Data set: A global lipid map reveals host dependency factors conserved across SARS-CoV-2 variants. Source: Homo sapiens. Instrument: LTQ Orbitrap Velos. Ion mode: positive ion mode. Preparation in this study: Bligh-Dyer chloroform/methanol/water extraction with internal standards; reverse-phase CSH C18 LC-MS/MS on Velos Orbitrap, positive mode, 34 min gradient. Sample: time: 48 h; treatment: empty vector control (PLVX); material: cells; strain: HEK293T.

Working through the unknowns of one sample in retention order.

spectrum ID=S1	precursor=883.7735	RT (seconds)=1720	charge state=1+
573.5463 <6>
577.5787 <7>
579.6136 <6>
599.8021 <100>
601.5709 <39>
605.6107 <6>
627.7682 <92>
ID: Composition C55H104NaO6+; not identified further. A better scan would help confirm this.

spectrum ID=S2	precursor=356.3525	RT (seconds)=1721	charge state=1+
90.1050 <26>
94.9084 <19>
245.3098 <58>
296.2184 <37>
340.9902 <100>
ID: Composition C22H46NO2+; not identified further. Much of the strong signal is not assigned to this ion.

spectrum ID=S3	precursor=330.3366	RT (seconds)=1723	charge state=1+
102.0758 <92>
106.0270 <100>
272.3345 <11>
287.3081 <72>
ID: Composition C20H44NO2+; not identified further. Much of the strong signal is not assigned to this ion.

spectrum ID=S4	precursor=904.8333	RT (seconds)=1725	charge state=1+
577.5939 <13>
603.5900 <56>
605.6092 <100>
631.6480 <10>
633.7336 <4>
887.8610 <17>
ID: Tentative composition C57H110NO6+. (p = 0.61).
Peak assignments: m/z 577.5939 C39H77O2+

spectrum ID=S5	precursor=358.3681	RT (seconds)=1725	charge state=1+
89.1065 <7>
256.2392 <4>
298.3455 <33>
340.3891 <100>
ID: Composition C22H48NO2+; not identified further. Much of the strong signal is not assigned to this ion.

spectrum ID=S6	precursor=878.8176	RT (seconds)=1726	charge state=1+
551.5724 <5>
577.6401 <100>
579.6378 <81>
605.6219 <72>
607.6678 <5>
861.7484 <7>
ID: Tentative composition C55H108NO6+. A better scan would help confirm this.

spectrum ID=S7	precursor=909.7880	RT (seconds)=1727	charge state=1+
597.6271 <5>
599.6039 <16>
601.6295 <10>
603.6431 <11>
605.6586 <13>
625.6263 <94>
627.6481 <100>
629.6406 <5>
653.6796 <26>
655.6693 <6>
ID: Composition C57H106NaO6+; not identified further. Likely class: Glycerolipids. A better scan would help confirm this. (p = 0.97).
Peak assignments: m/z 601.6295 C42H81O+ | m/z 603.6431 C42H83O+ | m/z 605.6586 C42H85O+ | m/z 625.6263 C42H82NaO+ | m/z 653.6796 C43H89O3+

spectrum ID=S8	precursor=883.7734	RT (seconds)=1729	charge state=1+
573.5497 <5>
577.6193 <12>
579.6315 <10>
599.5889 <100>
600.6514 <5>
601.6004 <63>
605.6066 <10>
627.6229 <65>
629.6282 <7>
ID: Composition C55H104NaO6+; not identified further. A better scan would help confirm this. Much of the strong signal is not assigned to this ion.
